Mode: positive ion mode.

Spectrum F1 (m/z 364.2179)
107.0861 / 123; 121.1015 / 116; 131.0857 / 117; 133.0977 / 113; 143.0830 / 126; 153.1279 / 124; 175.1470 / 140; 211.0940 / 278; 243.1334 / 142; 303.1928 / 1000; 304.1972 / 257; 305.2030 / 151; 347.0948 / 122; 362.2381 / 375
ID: Small ions: 131.0857 C10H11+, 121.1015 C9H13+. It comes off at 319 s.

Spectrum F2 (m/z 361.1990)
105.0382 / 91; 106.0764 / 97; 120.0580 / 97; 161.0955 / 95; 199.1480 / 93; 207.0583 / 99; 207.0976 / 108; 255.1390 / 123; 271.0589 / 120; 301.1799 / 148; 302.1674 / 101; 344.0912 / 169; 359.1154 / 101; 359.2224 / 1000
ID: Small ions: 161.0955 C11H13O+. It comes off at 331 s.

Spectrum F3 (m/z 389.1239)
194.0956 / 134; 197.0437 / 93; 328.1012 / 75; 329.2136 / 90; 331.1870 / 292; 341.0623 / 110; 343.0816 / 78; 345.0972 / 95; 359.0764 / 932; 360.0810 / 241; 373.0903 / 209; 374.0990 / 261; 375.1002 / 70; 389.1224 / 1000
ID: Peaks explained: 373.0903 C19H17O8+, 359.0764 C18H15O8+, 345.0972 C18H17O7+. Likely formula C20H20O8 ([M+H]+, ion C20H21O8+). Class: Flavonoids. It comes off at 326 s.
Candidates for C20H20O8 [M+H]+, with the chance of each: 5-Demethylnobiletin, COc1ccc(-c2cc(=O)c3c(O)c(OC)c(OC)c(OC)c3o2)cc1OC 0.11 | none of these 0.89

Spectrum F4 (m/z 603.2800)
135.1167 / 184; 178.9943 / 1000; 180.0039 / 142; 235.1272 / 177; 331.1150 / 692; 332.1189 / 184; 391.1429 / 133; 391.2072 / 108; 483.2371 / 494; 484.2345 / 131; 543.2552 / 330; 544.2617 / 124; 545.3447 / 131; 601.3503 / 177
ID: Small ions: 135.1167 C10H15+. It comes off at 339 s.

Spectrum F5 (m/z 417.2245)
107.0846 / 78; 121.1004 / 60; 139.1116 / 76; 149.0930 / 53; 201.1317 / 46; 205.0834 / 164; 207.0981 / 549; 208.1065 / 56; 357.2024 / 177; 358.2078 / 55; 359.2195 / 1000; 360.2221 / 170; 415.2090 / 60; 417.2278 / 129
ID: Main product ions: 359.2195 C20H32NaO4+, 357.2024 C20H30NaO4+, 207.0981 C10H16NaO3+, 205.0834 C10H14NaO3+. Tentative composition C22H34NaO6+. It comes off at 330 s.

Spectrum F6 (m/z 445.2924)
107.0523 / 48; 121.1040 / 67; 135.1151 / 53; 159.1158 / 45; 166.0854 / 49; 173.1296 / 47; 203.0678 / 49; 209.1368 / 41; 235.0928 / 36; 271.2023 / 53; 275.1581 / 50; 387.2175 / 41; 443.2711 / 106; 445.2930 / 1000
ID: Tentative composition C25H42NaO5+. This scan alone may not settle the call. It comes off at 336 s.

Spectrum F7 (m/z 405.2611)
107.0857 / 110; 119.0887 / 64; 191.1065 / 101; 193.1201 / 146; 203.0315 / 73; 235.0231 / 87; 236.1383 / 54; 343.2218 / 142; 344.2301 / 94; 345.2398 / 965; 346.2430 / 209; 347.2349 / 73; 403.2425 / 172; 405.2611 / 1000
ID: Assigned ions: 345.2398 C20H34NaO3+, 193.1201 C10H18NaO2+, 191.1065 C12H15O2+, 107.0857 C8H11+. Tentative composition C22H38NaO5+. It comes off at 326 s.

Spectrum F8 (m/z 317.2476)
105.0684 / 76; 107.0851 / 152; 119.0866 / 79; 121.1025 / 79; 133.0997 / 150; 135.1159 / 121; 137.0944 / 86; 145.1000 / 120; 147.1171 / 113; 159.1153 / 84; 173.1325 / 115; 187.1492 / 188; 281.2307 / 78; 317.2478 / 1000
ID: Small ions: 173.1325 C13H17+, 147.1171 C11H15+, 107.0851 C8H11+. It comes off at 344 s.

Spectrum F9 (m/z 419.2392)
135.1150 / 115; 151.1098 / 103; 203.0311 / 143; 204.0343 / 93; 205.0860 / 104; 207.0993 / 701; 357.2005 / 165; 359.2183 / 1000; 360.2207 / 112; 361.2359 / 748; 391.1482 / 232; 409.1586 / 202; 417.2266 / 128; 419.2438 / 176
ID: Tentative composition C22H36NaO6+. This scan alone may not settle the call. It comes off at 338 s.

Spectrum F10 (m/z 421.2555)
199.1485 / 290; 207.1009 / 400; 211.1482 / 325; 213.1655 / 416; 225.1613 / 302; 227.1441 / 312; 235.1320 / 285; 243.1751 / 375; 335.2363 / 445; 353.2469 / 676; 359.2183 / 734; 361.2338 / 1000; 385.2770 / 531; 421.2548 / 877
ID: Peaks explained: 361.2338 C20H34NaO4+, 359.2183 C20H32NaO4+, 211.1482 C16H19+, 207.1009 C12H15O3+. Tentative composition C22H38NaO6+. It comes off at 321 s.

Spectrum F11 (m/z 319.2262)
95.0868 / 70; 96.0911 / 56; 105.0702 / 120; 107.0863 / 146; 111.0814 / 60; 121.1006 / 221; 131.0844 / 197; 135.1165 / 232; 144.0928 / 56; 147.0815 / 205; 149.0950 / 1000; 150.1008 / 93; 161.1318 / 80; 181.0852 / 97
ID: Main product ions: 135.1165 C10H15+, 131.0844 C10H11+, 121.1006 C9H13+, 107.0863 C8H11+. Likely formula C20H30O3 ([M+H]+, ion C20H31O3+). It comes off at 324 s.

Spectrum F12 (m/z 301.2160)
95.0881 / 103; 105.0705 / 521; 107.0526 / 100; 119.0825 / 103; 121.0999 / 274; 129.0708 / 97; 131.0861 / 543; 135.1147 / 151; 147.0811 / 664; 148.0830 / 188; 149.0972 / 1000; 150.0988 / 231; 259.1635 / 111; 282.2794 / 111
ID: Peaks explained: 147.0811 C10H11O+, 131.0861 C10H11+, 105.0705 C8H9+. The ion is C20H29O2+. It comes off at 325 s.

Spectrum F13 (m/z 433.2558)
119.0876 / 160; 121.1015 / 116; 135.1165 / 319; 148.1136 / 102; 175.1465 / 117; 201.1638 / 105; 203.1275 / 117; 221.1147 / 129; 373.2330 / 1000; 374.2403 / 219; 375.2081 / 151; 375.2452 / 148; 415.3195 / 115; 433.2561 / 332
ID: Tentative composition C23H38NaO6+. It comes off at 344 s.

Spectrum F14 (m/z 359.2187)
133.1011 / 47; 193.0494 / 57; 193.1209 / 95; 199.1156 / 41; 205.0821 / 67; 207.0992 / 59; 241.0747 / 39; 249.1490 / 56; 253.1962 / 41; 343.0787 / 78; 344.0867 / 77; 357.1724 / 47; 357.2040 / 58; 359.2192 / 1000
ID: Fragment formulas: 249.1490 C15H21O3+, 207.0992 C10H16NaO3+, 133.1011 C10H13+. Tentative composition C20H32NaO4+. It comes off at 325 s.

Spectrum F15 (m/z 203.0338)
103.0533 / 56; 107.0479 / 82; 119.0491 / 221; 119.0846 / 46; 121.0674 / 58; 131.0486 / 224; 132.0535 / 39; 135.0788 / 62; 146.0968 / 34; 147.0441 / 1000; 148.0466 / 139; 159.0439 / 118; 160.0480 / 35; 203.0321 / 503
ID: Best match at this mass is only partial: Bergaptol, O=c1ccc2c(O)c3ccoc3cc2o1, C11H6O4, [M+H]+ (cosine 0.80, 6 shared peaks). Tentative formulas, best first: C11H7O4+ (score 0.83, explains 41%). If right, neutral C11H6O4, [M+H]+. Assuming C11H7O4+: fragments: 159.0439 C10H7O2+, 147.0441 C9H7O2+, 131.0486 C9H7O+, 119.0491 C8H7O+, 103.0533 C8H7+. Neutral losses: CO2 to 159.0439. It comes off at 333 s.

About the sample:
Study organism: Chordata
Mass spectrometer: maXis
Sample metadata: animal group: amphibian; extract: methanol (100%); health: no disease reported; material: feces (bile acid extract); method: C18 reverse phase, ESI positive, maXis Impact HD
Data set: TEST Bile Acids
